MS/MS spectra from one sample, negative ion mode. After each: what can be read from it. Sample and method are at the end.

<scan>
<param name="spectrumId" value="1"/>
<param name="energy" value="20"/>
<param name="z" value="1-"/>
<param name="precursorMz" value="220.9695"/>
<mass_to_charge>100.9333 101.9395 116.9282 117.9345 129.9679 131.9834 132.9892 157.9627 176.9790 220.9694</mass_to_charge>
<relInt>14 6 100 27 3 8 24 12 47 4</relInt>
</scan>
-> Reads as inorganic or metal-containing ion. Estimated probability 0.80. Elutes at 2.3 min.

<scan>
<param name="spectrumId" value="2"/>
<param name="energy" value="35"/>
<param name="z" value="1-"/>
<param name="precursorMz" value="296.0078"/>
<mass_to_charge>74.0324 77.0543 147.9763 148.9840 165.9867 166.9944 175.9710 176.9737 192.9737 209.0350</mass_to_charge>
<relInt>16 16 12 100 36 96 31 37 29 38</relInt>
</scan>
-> Reads as inorganic or metal-containing ion. A better scan would help confirm this. Estimated probability 0.78. Elutes at 2.2 min.

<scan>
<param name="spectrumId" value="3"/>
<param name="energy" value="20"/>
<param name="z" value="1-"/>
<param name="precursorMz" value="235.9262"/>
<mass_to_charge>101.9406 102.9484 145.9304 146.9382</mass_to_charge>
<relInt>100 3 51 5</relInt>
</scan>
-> Reads as inorganic or metal-containing ion. Estimated probability 0.80. Elutes at 2.2 min.

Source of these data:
Sample origin: Homo sapiens
Mass spectrometer: Thermo Orbitrap Fusion Lumos Tribrid
Preparation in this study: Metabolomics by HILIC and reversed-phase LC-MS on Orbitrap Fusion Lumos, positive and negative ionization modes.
Material: CAR-T cells
Method: reversed-phase negative mode
Treatment: rapamycin (mTOR inhibitor)
Health: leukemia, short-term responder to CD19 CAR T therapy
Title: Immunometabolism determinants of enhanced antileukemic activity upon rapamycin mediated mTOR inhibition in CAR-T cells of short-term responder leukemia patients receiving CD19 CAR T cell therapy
